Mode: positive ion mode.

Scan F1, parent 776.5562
294.2949 Th / 3
385.2700 Th / 36 C18H42O6P+
392.2729 Th / 100
635.5319 Th / 4
758.5106 Th / 13
What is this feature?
Ion formula probably C45H79NO7P+. Class: Glycerophospholipids. A better scan would help confirm this. RT = 1280 s

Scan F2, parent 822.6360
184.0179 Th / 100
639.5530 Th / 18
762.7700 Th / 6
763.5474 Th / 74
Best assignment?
Ion formula probably C48H89NO7P+. A better scan would help confirm this. Much of the strong signal is not assigned to this ion. RT = 1295 s

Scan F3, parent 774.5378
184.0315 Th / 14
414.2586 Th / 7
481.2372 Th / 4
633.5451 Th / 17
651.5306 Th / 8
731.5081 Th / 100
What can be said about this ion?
Ion formula probably C43H78NNaO7P+. A better scan would help confirm this. Much of the strong signal is not assigned to this ion. RT = 1305 s

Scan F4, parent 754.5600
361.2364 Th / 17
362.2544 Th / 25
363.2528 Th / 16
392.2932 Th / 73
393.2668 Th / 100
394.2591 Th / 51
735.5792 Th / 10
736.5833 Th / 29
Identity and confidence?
Formula candidates: C46H76NO7+ (score 0.82, explains 73%). If right, neutral C46H75NO7, [M+H]+. Under C46H76NO7+: fragment formulas: 394.2591 C22H36NO5+, 392.2932 C27H38NO+, 363.2528 C22H35O4+, 362.2544 C18H36NO6+, 361.2364 C22H33O4+. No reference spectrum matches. RT = 1306 s

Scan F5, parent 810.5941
146.9819 Th / 100 C2H5NaO4P+
184.0735 Th / 54
467.2535 Th / 6 C23H41NaO6P+
605.5508 Th / 43
606.5549 Th / 13
627.5323 Th / 69
628.5367 Th / 22
751.5248 Th / 23 C41H77NaO8P+
752.5297 Th / 8
810.5995 Th / 9 C44H86NNaO8P+ precursor
What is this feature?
Ion formula C44H86NNaO8P+; adduct and structure open. A better scan would help confirm this. RT = 1314 s

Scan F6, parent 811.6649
184.1097 Th / 100 C6H19NO3P+
184.9828 Th / 8
628.6199 Th / 4
751.6650 Th / 4
752.6168 Th / 19 C44H85N2O5P+•
753.5800 Th / 5
793.7580 Th / 14
794.7170 Th / 9
What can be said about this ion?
Probably SM 42:3;O2, C47H91N2O6P, as [M+H]+. A better scan would help confirm this. RT = 1319 s

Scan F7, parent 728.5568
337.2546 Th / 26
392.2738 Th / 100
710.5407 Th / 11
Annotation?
Ion formula probably C41H79NO7P+. A better scan would help confirm this. RT = 1319 s

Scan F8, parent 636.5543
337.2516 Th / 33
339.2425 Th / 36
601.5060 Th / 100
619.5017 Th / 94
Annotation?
Ion formula probably C39H74NO5+. A better scan would help confirm this. RT = 1337 s

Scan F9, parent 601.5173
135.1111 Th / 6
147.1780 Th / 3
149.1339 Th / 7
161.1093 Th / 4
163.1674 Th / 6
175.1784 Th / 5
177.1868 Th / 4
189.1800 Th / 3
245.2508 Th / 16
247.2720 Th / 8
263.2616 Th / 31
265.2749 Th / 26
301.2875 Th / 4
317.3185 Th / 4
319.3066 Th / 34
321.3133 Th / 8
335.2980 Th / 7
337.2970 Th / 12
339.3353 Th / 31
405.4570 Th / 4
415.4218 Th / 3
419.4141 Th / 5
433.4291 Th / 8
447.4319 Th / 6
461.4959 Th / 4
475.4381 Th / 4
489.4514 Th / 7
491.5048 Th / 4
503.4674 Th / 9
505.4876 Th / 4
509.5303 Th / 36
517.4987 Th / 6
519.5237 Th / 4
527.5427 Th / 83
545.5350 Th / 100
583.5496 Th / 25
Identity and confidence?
Ion formula probably C39H69O4+. A better scan would help confirm this. Much of the strong signal is not assigned to this ion. RT = 1338 s

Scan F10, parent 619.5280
93.0696 Th / 7 C7H9+
95.0854 Th / 34 C7H11+
97.1010 Th / 22 C7H13+
107.0854 Th / 8 C8H11+
109.1011 Th / 29 C8H13+
111.1168 Th / 12 C8H15+
119.0855 Th / 7 C9H11+
121.1012 Th / 21 C9H13+
123.1169 Th / 18 C9H15+
133.1013 Th / 10 C10H13+
135.1170 Th / 20 C10H15+
137.1325 Th / 12 C10H17+
147.1170 Th / 12 C11H15+
149.1327 Th / 13 C11H17+
151.1483 Th / 8 C11H19+
161.1327 Th / 11 C12H17+
163.1484 Th / 10 C12H19+
165.1638 Th / 7 C12H21+
175.1483 Th / 9 C13H19+
177.1639 Th / 6 C13H21+
189.1638 Th / 7 C14H21+
245.2264 Th / 8 C18H29+
263.2370 Th / 13 C18H31O+
265.2532 Th / 5 C18H33O+
277.2527 Th / 6 C19H33O+
291.2684 Th / 6 C20H35O+
307.2629 Th / 5 C20H35O2+
321.2793 Th / 5 C21H37O2+
337.2736 Th / 10 C21H37O3+
339.2895 Th / 9 C21H39O3+
509.4722 Th / 12 C36H61O+
527.4825 Th / 81 C36H63O2+
545.4930 Th / 76 C36H65O3+
583.5095 Th / 6 C39H67O3+
601.5192 Th / 50 C39H69O4+
619.5295 Th / 100 C39H71O5+ precursor
What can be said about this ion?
Ion C39H71O5+, likely [M+H]+ of C39H70O5; structure open. RT = 1341 s

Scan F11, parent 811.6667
184.0766 Th / 100 C12H10NO+
751.6494 Th / 30 C45H88N2O4P+
752.6235 Th / 12
793.7053 Th / 18
Annotation?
Ion C47H92N2O6P+, likely [M+H]+ of C47H91N2O6P; structure open. Class: Sphingolipids. A better scan would help confirm this. RT = 1345 s

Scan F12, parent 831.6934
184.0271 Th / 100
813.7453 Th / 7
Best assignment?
Ion formula probably C47H96N2O7P+. A better scan would help confirm this. RT = 1345 s

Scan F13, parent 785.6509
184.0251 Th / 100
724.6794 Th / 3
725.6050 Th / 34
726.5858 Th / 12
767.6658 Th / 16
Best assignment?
Ion formula probably C45H90N2O6P+. RT = 1346 s

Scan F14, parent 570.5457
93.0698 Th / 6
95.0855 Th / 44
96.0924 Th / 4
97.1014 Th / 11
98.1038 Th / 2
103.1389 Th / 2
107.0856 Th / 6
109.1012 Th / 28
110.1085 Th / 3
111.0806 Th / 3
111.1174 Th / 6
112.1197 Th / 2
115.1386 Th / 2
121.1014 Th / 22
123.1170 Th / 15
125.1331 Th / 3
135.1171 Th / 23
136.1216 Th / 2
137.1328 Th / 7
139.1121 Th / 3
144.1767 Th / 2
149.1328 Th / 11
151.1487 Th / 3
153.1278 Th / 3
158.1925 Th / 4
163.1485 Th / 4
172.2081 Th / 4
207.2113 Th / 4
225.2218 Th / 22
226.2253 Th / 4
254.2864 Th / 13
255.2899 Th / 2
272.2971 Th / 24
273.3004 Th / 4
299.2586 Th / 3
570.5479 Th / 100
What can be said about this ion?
Fragments with one fitting formula: 163.1485 C12H19+, 153.1278 C10H17O+, 151.1487 C11H19+, 149.1328 C11H17+, 139.1121 C9H15O+, 137.1328 C10H17+, 135.1171 C10H15+, 125.1331 C9H17+, 123.1170 C9H15+, 121.1014 C9H13+, 111.1174 C8H15+, 111.0806 C7H11O+, 109.1012 C8H13+, 107.0856 C8H11+, 97.1014 C7H13+, 95.0855 C7H11+, 93.0698 C7H9+. No formula scored well. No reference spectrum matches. RT = 1350 s

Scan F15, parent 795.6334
146.9820 Th / 16 C2H5NaO4P+
612.5690 Th / 100
613.5732 Th / 30
736.5628 Th / 46 C41H80NNaO6P+
737.5657 Th / 15
795.6369 Th / 4 C44H89N2NaO6P+ precursor
Annotation?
Ion C44H89N2NaO6P+, likely [M+Na]+ of C44H89N2O6P; structure open. Class: Sphingolipids. RT = 1355 s

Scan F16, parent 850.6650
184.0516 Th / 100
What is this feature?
A weak lead: PC 42:3, C50H94NO8P, [M+H-H2O]+. RT = 1367 s

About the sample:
Species: Homo sapiens
Acquired on: LTQ Velos ETD
Clinical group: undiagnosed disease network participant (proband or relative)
Method: LC-MS/MS lipidomics, positive mode
Material: blood plasma
Dataset: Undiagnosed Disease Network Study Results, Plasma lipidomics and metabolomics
